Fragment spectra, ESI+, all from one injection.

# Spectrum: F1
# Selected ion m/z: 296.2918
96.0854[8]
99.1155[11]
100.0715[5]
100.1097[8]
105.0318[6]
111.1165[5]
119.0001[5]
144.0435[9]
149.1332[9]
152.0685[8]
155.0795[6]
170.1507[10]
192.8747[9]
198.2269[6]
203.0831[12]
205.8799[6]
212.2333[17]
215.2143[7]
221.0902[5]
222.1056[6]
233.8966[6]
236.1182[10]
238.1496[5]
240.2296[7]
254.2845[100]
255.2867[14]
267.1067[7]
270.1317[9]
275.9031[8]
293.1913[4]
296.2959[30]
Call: Best ion formula, uncertain: C19H38NO+. This ion alone may not settle the call. (p = 0.65). Eluted at 12.4 min.
Fragment ions: 99.1155 C7H15+ | 100.1097 C6H14N+ | 111.1165 C8H15+ | 149.1332 C11H17+ | 240.2296 C15H30NO+ (loss of C4H8) | 254.2845 C17H36N+ (loss of C2H2O) | 296.2959 C19H38NO+ (precursor)

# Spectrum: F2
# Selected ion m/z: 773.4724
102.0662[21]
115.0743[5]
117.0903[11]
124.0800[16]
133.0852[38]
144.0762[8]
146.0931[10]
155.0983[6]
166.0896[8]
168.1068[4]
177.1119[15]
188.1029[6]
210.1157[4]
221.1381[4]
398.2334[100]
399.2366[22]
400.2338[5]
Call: Best ion formula, uncertain: C38H74N2NaO8S2+. (p = 0.78). Eluted at 10.5 min.
Fragment ions: 115.0743 C6H11O2+ | 117.0903 C6H13O2+ | 144.0762 C8H11NNa+ | 146.0931 C8H13NNa+ | 166.0896 C6H16NO2S+ | 188.1029 C10H15NNaO+ | 210.1157 C8H20NO3S+

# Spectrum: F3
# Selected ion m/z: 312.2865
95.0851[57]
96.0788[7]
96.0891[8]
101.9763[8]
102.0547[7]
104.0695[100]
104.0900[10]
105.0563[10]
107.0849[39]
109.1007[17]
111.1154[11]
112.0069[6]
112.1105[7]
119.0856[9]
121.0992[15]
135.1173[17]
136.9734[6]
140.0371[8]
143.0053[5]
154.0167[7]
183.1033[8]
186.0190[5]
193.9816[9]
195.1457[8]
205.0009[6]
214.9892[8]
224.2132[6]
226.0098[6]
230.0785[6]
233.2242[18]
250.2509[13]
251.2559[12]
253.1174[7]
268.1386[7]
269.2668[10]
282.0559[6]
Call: Best ion formula, uncertain: C19H38NO2+. (p = 0.60). Eluted at 11.0 min.
Fragment ions: 95.0851 C7H11+ | 96.0788 C6H10N+ | 102.0547 C4H8NO2+ | 104.0695 C4H10NO2+ | 107.0849 C8H11+ | 109.1007 C8H13+ | 111.1154 C8H15+ | 112.1105 C7H14N+ | 119.0856 C9H11+ | 121.0992 C9H13+ | 135.1173 C10H15+ | 233.2242 C17H29+ (loss of C2H9NO2) | 250.2509 C17H32N+ (loss of C2H6O2)

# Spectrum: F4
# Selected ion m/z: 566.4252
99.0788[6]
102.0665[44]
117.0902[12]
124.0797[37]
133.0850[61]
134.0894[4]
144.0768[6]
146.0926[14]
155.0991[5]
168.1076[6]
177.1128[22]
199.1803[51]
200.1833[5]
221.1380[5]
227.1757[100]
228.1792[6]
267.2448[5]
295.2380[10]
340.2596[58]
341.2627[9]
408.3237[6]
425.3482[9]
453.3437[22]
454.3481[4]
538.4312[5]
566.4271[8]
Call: [M+H]+ of C30H55N5O5; a weak lead is Viscumamide, CCC(C)C1NC(=O)C(CC(C)C)NC(=O)C(C(C)CC)NC(=O)C(CC(C)C)NC(=O)C(CC(C)C)NC1=O or something close to it. Class: Carboxylic acids and derivatives. (p = 0.50). Eluted at 10.6 min.
Fragment ions: 99.0788 C6H11O+ | 102.0665 C3H8N3O+ | 117.0902 C6H13O2+ | 144.0768 C5H10N3O2+ | 146.0926 C5H12N3O2+ | 199.1803 C11H23N2O+ | 340.2596 C18H34N3O3+ | 538.4312 C29H56N5O4+ (loss of CO) | 566.4271 C30H56N5O5+ (precursor)
Structure candidates for C30H55N5O5 [M+H]+, most likely first: CC(C)CC1NC(=O)C(CC(C)C)NC(=O)C(CC(C)C)NC(=O)C(CC(C)C)NC(=O)C(CC(C)C)NC1=O 0.07 | Viscumamide, CCC(C)C1NC(=O)C(CC(C)C)NC(=O)C(C(C)CC)NC(=O)C(CC(C)C)NC(=O)C(CC(C)C)NC1=O 0.03 | something else 0.90

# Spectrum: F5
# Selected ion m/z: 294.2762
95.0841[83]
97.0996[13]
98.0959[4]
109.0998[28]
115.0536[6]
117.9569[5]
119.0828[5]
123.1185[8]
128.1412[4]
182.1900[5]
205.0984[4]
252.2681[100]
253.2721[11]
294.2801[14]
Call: Best ion formula, uncertain: C19H36NO+. This ion alone may not settle the call. (p = 0.79). Eluted at 11.5 min.
Fragment ions: 95.0841 C7H11+ | 97.0996 C7H13+ | 98.0959 C6H12N+ | 109.0998 C8H13+ | 128.1412 C8H18N+ | 182.1900 C12H24N+ | 252.2681 C17H34N+ (loss of C2H2O) | 294.2801 C19H36NO+ (precursor)

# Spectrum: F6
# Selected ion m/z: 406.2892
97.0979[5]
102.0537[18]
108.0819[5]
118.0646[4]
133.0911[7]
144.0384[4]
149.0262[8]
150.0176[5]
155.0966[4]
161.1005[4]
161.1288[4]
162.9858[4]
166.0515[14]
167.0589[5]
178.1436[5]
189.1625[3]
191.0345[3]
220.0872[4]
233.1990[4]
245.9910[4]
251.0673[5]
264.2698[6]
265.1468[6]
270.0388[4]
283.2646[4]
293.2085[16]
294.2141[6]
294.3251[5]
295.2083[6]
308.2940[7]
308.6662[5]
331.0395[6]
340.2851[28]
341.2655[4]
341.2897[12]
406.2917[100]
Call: C22H41NNaO4+; most likely C22H41NO4 as [M+Na]+. No structure assigned. Class: Carboxylic acids and derivatives. This ion alone may not settle the call. (p = 0.76). Eluted at 11.4 min.
Fragment ions: 102.0537 C4H8NO2+ | 108.0819 C7H10N+ | 118.0646 C8H8N+ | 178.1436 C8H20NO3+ | 264.2698 C18H34N+ | 283.2646 C18H35O2+ | 340.2851 C20H38NO3+ (loss of C2H3NaO) | 406.2917 C22H41NNaO4+ (precursor)

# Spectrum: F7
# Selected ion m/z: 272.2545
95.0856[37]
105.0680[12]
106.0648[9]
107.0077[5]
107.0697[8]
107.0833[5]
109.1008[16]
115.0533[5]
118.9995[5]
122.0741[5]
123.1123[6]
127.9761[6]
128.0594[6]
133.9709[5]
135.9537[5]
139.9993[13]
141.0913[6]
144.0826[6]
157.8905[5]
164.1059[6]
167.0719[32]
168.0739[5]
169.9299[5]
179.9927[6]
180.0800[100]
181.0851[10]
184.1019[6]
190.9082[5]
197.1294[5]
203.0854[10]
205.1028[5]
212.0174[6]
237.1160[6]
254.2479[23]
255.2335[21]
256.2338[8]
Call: Best ion formula, uncertain: C16H34NO2+. This scan alone may not settle the call. Much of the strong signal is not assigned to this ion. Eluted at 10.7 min.

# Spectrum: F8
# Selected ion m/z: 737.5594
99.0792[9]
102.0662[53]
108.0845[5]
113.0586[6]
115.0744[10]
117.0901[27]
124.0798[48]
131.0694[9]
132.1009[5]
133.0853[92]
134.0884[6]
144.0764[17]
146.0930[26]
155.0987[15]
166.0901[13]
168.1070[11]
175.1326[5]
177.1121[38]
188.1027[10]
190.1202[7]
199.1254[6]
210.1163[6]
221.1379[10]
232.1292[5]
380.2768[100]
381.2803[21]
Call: Best ion formula, uncertain: C40H78N2NaO8+. This ion alone may not settle the call. (p = 0.63). Eluted at 11.0 min.
Fragment ions: 99.0792 C6H11O+ | 113.0586 C6H9O2+ | 115.0744 C6H11O2+ | 117.0901 C6H13O2+ | 131.0694 C6H11O3+ | 132.1009 C6H14NO2+ | 144.0764 C8H11NNa+ | 146.0930 C8H13NNa+ | 175.1326 C9H19O3+ | 188.1027 C10H15NNaO+

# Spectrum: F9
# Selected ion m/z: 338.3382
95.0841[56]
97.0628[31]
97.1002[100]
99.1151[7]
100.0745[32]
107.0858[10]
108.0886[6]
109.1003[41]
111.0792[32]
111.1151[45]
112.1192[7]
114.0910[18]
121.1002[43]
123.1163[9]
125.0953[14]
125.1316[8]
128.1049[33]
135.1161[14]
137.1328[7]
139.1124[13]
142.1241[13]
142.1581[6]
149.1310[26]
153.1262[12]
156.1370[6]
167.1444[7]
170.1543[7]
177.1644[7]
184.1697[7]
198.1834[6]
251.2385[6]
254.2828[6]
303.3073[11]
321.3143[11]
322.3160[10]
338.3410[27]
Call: A weak lead: FA 22:1 amide, C22H43NO, [M+H]+. (p = 0.50). Eluted at 14.5 min.
Fragment ions: 95.0841 C7H11+ | 97.0628 C6H9O+ | 97.1002 C7H13+ | 99.1151 C7H15+ | 100.0745 C5H10NO+ | 107.0858 C8H11+ | 109.1003 C8H13+ | 111.0792 C7H11O+ | 111.1151 C8H15+ | 114.0910 C6H12NO+ | 121.1002 C9H13+ | 123.1163 C9H15+ | 125.0953 C8H13O+ | 125.1316 C9H17+ | 128.1049 C7H14NO+ | 135.1161 C10H15+ | 137.1328 C10H17+ | 139.1124 C9H15O+ | 142.1581 C9H20N+ | 149.1310 C11H17+ | 153.1262 C10H17O+ | 156.1370 C9H18NO+ | 170.1543 C10H20NO+ | 177.1644 C13H21+ | 184.1697 C11H22NO+ | 198.1834 C12H24NO+ | 254.2828 C17H36N+ (loss of C5H8O) | 321.3143 C22H41O+ (loss of NH3) | 338.3410 C22H44NO+ (precursor)

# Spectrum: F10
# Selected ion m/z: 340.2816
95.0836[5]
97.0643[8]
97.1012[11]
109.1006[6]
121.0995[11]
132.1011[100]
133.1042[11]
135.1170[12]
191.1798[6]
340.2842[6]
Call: A weak lead: FA 14:1 amide of leucine, C20H37NO3, [M+H]+. (p = 0.60). Eluted at 11.0 min.
Fragment ions: 95.0836 C7H11+ | 97.0643 C6H9O+ | 97.1012 C7H13+ | 109.1006 C8H13+ | 121.0995 C9H13+ | 132.1011 C6H14NO2+ | 135.1170 C10H15+ | 191.1798 C14H23+ | 340.2842 C20H38NO3+ (precursor)

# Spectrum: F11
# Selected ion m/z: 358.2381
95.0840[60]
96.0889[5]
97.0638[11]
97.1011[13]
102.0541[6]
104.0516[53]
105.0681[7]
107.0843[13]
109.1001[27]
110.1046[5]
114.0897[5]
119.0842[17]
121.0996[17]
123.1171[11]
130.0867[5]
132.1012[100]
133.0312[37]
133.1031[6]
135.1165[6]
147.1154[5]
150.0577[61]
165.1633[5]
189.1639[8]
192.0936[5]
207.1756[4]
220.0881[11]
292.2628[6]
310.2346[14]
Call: Best ion formula, uncertain: C19H36NO3S+. (p = 0.51). Eluted at 10.5 min.
Fragment ions: 95.0840 C7H11+ | 97.0638 C6H9O+ | 97.1011 C7H13+ | 102.0541 C4H8NO2+ | 104.0516 C4H10NS+ | 105.0681 C8H9+ | 107.0843 C8H11+ | 109.1001 C8H13+ | 114.0897 C6H12NO+ | 119.0842 C9H11+ | 121.0996 C9H13+ | 123.1171 C9H15+ | 130.0867 C6H12NO2+ | 132.1012 C6H14NO2+ | 133.0312 C5H9O2S+ | 135.1165 C10H15+ | 147.1154 C11H15+ | 150.0577 C5H12NO2S+ | 165.1633 C12H21+ | 207.1756 C14H23O+ | 292.2628 C19H34NO+ (loss of H2O2S) | 310.2346 C18H32NO3+ (loss of CH4S)

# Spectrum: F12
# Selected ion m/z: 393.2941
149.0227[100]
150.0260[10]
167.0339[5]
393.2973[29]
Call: C22H42NaO4+; most likely C22H42O4 as [M+Na]+. No structure assigned. Eluted at 14.4 min.

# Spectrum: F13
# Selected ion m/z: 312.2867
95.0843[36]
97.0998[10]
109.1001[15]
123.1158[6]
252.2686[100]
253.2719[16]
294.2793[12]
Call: Best ion formula, uncertain: C19H38NO2+. This scan alone may not settle the call. (p = 0.89). Eluted at 11.5 min.
Fragment ions: 95.0843 C7H11+ | 97.0998 C7H13+ | 109.1001 C8H13+ | 123.1158 C9H15+ | 252.2686 C17H34N+ (loss of C2H4O2) | 294.2793 C19H36NO+ (loss of H2O)

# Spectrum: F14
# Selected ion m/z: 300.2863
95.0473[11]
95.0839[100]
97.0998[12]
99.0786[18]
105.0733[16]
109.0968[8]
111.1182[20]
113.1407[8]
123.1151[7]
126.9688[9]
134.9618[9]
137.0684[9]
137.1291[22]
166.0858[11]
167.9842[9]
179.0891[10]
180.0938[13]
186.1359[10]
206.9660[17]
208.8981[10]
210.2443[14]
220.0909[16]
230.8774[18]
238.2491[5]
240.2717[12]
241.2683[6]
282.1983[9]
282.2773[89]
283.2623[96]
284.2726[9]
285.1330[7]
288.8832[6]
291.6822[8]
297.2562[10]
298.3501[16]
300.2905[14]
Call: [M+H]+ of C18H37NO2; probably Palmitoylethanolamide, CCCCCCCCCCCCCCCC(=O)NCCO or a near isomer. (p = 0.78). Eluted at 12.0 min.
Fragment ions: 95.0473 C6H7O+ | 95.0839 C7H11+ | 97.0998 C7H13+ | 99.0786 C6H11O+ | 123.1151 C9H15+ | 238.2491 C16H32N+ (loss of C2H6O2) | 282.2773 C18H36NO+ (loss of H2O) | 283.2623 C18H35O2+ (loss of NH3) | 300.2905 C18H38NO2+ (precursor)
Structure candidates for C18H37NO2 [M+H]+, most likely first: Palmitoylethanolamide, CCCCCCCCCCCCCCCC(=O)NCCO 0.34 | something else 0.66

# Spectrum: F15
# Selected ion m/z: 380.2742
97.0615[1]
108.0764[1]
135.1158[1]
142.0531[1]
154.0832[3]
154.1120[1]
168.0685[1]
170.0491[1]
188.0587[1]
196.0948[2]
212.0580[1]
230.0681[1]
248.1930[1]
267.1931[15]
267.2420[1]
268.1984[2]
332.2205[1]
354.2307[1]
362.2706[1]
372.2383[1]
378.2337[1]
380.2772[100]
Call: [M+Na]+ of C20H39NO4; a weak lead is 3-hydroxytetradecanoyl leucine, CCCCCCCCCCCC(O)CC(=O)NC(CC(C)C)C(=O)O or something close to it. (p = 0.52). Eluted at 11.0 min.
Fragment ions: 97.0615 C4H10NaO+ | 108.0764 C5H11NNa+ | 135.1158 C10H15+ | 154.0832 C6H13NNaO2+ | 380.2772 C20H39NNaO4+ (precursor)
Structure candidates for C20H39NO4 [M+Na]+, most likely first: 3-hydroxytetradecanoyl leucine, CCCCCCCCCCCC(O)CC(=O)NC(CC(C)C)C(=O)O 0.31 | something else 0.69

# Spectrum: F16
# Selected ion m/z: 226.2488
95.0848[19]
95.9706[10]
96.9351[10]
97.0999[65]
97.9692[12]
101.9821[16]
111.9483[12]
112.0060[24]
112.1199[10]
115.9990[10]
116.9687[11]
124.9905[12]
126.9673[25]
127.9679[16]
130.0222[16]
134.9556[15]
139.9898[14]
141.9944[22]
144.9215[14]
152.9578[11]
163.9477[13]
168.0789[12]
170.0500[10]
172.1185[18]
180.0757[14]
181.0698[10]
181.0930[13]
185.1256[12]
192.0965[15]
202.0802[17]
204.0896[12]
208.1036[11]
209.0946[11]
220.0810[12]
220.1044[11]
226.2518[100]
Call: Ion formula C15H32N+; adduct and structure open. May be an in-source fragment. Much of the strong signal is not assigned to this ion. Eluted at 11.2 min.

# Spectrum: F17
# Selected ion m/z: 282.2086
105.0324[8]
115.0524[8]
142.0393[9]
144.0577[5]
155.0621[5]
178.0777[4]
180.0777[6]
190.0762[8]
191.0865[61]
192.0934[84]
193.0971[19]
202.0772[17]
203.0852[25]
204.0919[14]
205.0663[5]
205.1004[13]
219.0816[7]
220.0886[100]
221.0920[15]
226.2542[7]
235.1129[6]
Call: Likely calcium adduct ion: CaC15H32NO+. (p = 0.62). Eluted at 11.4 min.

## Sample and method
Source: Photorhabdus or Xenorhabdus
MS platform: impact
Preparation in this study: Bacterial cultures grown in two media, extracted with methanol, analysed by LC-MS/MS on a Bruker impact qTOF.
Extract: methanol
Material: bacterial culture extract
Method: Bruker impact qTOF LC-MS/MS
Dataset: PhotoXeno Thai screen
Accession: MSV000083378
